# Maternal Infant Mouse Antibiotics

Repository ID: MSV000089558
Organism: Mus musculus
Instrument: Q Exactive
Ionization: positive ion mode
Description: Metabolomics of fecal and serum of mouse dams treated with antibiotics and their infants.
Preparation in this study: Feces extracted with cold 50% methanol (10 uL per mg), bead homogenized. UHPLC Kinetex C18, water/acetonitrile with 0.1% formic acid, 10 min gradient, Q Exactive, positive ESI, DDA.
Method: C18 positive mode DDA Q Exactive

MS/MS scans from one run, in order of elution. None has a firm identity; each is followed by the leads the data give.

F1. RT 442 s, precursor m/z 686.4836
161.096 13.1 "C11H13O+";
187.075 16.8 "C12H11O2+";
189.091 10.5 "C12H13O2+";
205.086 61.1 "C12H13O3+";
223.097 18.5 "C12H15O4+";
233.081 35.1 "C13H13O4+";
251.092 100.0 "C13H15O5+";
252.095 11.0;
269.102 50.9 "C13H17O6+";
325.165 27.7 "C17H25O6+"
-> Likely formula C37H64O10 ([M+NH4]+, ion C37H68NO10+). (p = 0.72)

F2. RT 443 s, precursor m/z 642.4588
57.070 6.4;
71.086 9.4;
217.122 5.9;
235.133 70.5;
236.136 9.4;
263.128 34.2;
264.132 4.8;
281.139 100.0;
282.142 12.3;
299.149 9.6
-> Fragments with one fitting formula: 71.086 C5H11+, 57.070 C4H9+. Formula: undetermined. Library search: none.

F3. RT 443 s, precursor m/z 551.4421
57.070 24.4 "C4H9+";
71.086 13.0 "C5H11+";
151.123 14.1 "C9H15N2+";
179.118 20.6 "C10H15N2O+";
197.128 25.2 "C10H17N2O2+";
225.124 100.0 "C11H17N2O3+";
243.134 31.0 "C11H19N2O4+";
309.254 16.3 "C18H33N2O2+";
337.249 40.9 "C19H33N2O3+";
355.259 24.0 "C19H35N2O4+"
-> Best ion formula, uncertain: C32H59N2O5+. (p = 0.76)

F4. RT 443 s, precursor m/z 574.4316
169.050 45.7 "C8H9O4+";
177.091 57.9 "C11H13O2+";
195.065 36.6 "C10H11O4+";
197.081 35.1 "C10H13O4+";
223.097 78.5 "C12H15O4+";
237.112 55.6 "C13H17O4+";
241.071 89.6 "C11H13O6+";
251.092 37.5 "C13H15O5+";
269.102 35.3 "C13H17O6+";
283.118 100.0 "C14H19O6+"
-> Likely formula C31H56O8 ([M+NH4]+, ion C31H60NO8+). (p = 0.74)

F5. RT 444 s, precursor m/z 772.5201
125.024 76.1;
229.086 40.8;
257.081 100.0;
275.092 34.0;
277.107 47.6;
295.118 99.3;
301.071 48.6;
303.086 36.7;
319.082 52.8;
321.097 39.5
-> Fragments with one fitting formula: 125.024 C6H5O3+. Formula: undetermined. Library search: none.

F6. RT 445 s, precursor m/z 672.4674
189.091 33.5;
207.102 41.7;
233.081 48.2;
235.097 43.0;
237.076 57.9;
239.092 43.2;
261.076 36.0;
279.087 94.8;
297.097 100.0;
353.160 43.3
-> Formula: undetermined. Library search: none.

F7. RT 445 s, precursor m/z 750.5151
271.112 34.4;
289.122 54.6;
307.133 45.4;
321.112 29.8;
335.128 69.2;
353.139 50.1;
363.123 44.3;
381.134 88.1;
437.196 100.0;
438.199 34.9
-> Formula: undetermined. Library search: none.

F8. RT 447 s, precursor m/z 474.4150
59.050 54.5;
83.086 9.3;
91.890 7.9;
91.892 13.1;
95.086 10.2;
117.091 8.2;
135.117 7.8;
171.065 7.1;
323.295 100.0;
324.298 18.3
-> Fragments with one fitting formula: 135.117 C10H15+, 117.091 C6H13O2+, 95.086 C7H11+, 83.086 C6H11+, 59.050 C3H7O+. Candidate ion formulas, none certain: C27H56NO5+ (score 0.21, explains 47%). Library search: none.

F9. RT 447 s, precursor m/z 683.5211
216.139 10.0 "C14H18NO+";
234.149 16.1 "C14H20NO2+";
244.134 16.2 "C15H18NO2+";
262.144 15.1 "C15H20NO3+";
272.128 5.6 "C16H18NO3+";
280.154 8.9 "C15H22NO4+";
290.139 17.2 "C16H20NO4+";
308.149 100.0 "C16H22NO5+";
309.153 18.7;
364.212 6.5 "C20H30NO5+"
-> Best ion formula, uncertain: C38H71N2O8+. (p = 0.58)

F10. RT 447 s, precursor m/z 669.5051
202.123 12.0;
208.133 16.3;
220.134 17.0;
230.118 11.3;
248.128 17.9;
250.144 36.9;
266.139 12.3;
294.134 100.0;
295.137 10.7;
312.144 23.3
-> Candidate ion formulas, none certain: C37H69N2O8+ (score 0.79, explains 97%). Assuming C37H69N2O8+: peaks explained: 312.144 C15H22NO6+, 294.134 C15H20NO5+, 266.139 C14H20NO4+, 250.144 C14H20NO3+, 248.128 C14H18NO3+, 230.118 C14H16NO2+, 220.134 C13H18NO2+, 208.133 C12H18NO2+, 202.123 C13H16NO+. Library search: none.

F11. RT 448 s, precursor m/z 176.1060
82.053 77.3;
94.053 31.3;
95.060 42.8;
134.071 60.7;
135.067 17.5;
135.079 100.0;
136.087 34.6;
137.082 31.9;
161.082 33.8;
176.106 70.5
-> Fragments with one fitting formula: 161.082 C8H9N4+, 137.082 C6H9N4+, 136.087 C7H10N3+, 135.067 C6H7N4+, 134.071 C7H8N3+. Formula: undetermined. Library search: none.

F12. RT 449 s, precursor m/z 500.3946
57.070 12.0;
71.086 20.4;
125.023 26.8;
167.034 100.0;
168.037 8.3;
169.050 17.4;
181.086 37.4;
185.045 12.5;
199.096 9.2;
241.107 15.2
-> Fragments with one fitting formula: 169.050 C8H9O4+, 125.023 C6H5O3+, 71.086 C5H11+, 57.070 C4H9+. Formula: undetermined. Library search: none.

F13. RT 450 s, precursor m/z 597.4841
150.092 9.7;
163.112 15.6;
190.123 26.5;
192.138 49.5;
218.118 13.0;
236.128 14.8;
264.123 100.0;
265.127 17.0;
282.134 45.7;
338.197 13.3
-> Fragments with one fitting formula: 163.112 C11H15O+, 150.092 C9H12NO+. Formula: undetermined. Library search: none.

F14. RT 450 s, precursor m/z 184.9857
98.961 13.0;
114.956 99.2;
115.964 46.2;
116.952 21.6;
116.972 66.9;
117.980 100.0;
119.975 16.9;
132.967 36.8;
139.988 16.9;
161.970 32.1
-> Reads as inorganic or metal-containing ion. A better scan would help confirm this. (p = 0.78)

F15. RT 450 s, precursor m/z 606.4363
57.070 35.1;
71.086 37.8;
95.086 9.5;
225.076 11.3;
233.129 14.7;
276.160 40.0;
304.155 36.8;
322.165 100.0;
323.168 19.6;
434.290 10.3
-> Candidate ion formulas, none certain: C35H60NO7+ (score 0.74, explains 89%). Assuming C35H60NO7+: assigned ions: 434.290 C25H40NO5+, 322.165 C17H24NO5+, 304.155 C17H22NO4+, 276.160 C16H22NO3+, 225.076 C11H13O5+, 95.086 C7H11+, 71.086 C5H11+, 57.070 C4H9+. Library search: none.

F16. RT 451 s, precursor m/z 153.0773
70.040 37.2;
72.045 30.8 "C3H6NO+ (loss of C3H3N3)";
85.040 31.5 "C3H5N2O+ (loss of C3H4N2)";
110.071 42.8 "C5H8N3+ (loss of HNCO)";
111.067 53.1 "C4H7N4+ (loss of C2H2O)";
111.079 34.2;
111.092 34.8;
112.051 100.0 "C4H6N3O+ (loss of C2H3N)";
112.087 88.3;
136.087 42.7
-> Best ion formula, uncertain: C6H9N4O+. (p = 0.85)

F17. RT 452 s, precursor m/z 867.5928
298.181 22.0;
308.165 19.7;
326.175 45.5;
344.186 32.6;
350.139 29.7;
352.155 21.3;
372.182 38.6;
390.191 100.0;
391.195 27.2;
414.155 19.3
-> Formula: undetermined. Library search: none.

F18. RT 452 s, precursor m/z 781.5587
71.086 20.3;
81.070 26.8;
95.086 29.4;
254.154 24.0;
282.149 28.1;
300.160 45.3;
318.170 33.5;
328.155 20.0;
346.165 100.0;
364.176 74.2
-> Fragments with one fitting formula: 95.086 C7H11+, 81.070 C6H9+, 71.086 C5H11+. Formula: undetermined. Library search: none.

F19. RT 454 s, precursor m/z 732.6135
67.055 67.5 "C5H7+";
71.086 66.6 "C5H11+";
81.070 100.0 "C6H9+";
93.070 28.4 "C7H9+";
95.086 74.2 "C7H11+";
99.080 41.5 "C6H11O+";
107.086 27.3 "C8H11+";
109.101 41.9 "C8H13+";
435.348 81.4 "C27H47O4+";
436.350 34.4
-> Likely formula C45H78O6 ([M+NH4]+, ion C45H82NO6+). (p = 0.75)

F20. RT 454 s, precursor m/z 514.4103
57.070 8.3 "C4H9+";
71.086 9.7 "C5H11+";
109.065 64.3 "C7H9O+";
137.060 12.1 "C8H9O2+";
153.055 10.0 "C8H9O3+";
155.070 4.8 "C8H11O3+";
181.050 100.0 "C9H9O4+";
182.053 11.1;
199.060 16.5 "C9H11O5+";
255.123 17.2 "C13H19O5+"
-> Best ion formula, uncertain: C29H56NO6+. This ion alone may not settle the call. (p = 0.55)

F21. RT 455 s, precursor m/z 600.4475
57.070 10.5 "C4H9+";
71.086 12.4 "C5H11+";
95.086 10.2 "C7H11+";
161.060 12.6 "C10H9O2+";
179.070 12.8 "C10H11O3+";
207.065 25.2 "C11H11O4+";
225.076 100.0 "C11H13O5+";
226.079 11.0;
383.316 11.6 "C23H43O4+";
411.347 16.2 "C25H47O4+"
-> Likely formula C33H58O8 ([M+NH4]+, ion C33H62NO8+). (p = 0.80)

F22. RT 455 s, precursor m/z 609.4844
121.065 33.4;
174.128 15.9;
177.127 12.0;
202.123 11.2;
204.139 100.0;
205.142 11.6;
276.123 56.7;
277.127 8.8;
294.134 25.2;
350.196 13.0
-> Fragments with one fitting formula: 174.128 C12H16N+, 121.065 C8H9O+. Formula: undetermined. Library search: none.

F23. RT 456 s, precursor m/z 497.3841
57.070 7.4 "C4H9+";
71.086 8.9 "C5H11+";
109.065 62.1 "C7H9O+";
110.068 6.1;
137.060 9.7 "C8H9O2+";
153.055 9.4 "C8H9O3+";
181.050 100.0 "C9H9O4+";
182.053 8.9;
199.060 13.8 "C9H11O5+";
255.123 9.3 "C13H19O5+"
-> Best ion formula, uncertain: C29H53O6+. (p = 0.62).
Candidates for C29H52O6 [M+H]+, with the chance of each: 2,3-bis(decoxycarbonyl)cyclohexane-1-carboxylic acid, CCCCCCCCCCOC(=O)C1CCCC(C(=O)O)C1C(=O)OCCCCCCCCCC 0.04 | CC(C)CCCCCCCOC(=O)C1CCCC(C(=O)O)C1C(=O)OCCCCCCCC(C)C 0.04 | 2,6-bis(decoxycarbonyl)cyclohexane-1-carboxylic acid, CCCCCCCCCCOC(=O)C1CCCC(C(=O)OCCCCCCCCCC)C1C(=O)O 0.04 | CC(C)CCCCCCCOC(=O)C1CCC(C(=O)O)CC1C(=O)OCCCCCCCC(C)C 0.04 | other 0.84

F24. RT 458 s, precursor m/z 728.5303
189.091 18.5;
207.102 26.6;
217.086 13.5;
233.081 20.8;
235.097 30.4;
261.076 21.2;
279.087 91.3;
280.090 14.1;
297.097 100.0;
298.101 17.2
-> Formula: undetermined. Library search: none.

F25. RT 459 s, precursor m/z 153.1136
70.040 31.6;
72.045 30.0;
85.040 32.0;
110.071 25.0 "C5H8N3+ (loss of C2H5N)";
111.067 49.9 "C4H7N4+ (loss of C3H6)";
111.092 27.4 "C6H11N2+ (loss of CH2N2)";
112.051 100.0;
112.087 95.1 "C5H10N3+ (loss of C2H3N)";
136.087 43.5 "C7H10N3+ (loss of NH3)";
153.114 39.4 "C7H13N4+ (precursor)"
-> The ion is C7H13N4+. (p = 0.99)

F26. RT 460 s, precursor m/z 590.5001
59.050 51.8 "C3H7O+";
69.070 6.5 "C5H9+";
81.070 8.3 "C6H9+";
91.892 7.9;
95.086 7.0 "C7H11+";
117.091 12.3 "C6H13O2+";
204.138 12.8 "C13H18NO+";
276.123 7.4;
323.295 100.0 "C21H39O2+";
324.298 22.4
-> Likely formula C33H64O7 ([M+NH4]+, ion C33H68NO7+). Likely class: Fatty Acyls. (p = 0.90)

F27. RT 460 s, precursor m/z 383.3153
57.070 89.6 "C4H9+";
67.055 35.3 "C5H7+";
71.086 86.0 "C5H11+";
81.070 76.8 "C6H9+";
85.101 49.6 "C6H13+";
91.890 23.7;
95.086 100.0 "C7H11+";
137.133 19.0 "C10H17+";
155.143 47.8 "C10H19O+";
383.316 79.9 "C23H43O4+ (precursor)"
-> The ion is C23H43O4+. (p = 1.00)

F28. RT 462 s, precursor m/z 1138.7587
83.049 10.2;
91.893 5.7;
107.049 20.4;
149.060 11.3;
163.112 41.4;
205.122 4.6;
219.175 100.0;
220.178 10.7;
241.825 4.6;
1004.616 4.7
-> Fragments with one fitting formula: 163.112 C11H15O+, 107.049 C7H7O+, 83.049 C5H7O+. Formula: undetermined. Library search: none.

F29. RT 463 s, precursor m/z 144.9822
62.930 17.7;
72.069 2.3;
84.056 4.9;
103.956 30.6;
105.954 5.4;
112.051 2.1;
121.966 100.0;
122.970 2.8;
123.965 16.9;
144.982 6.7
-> Reads as inorganic or metal-containing ion. (p = 0.80)

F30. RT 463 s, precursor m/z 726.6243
57.070 68.8 "C4H9+";
67.055 34.9 "C5H7+";
69.070 38.2 "C5H9+";
71.086 57.9 "C5H11+";
81.070 70.3 "C6H9+";
85.102 30.6 "C6H13+";
95.086 100.0 "C7H11+";
109.101 45.3 "C8H13+";
279.087 45.8;
297.097 61.6
-> Best ion formula, uncertain: C43H84NO7+.
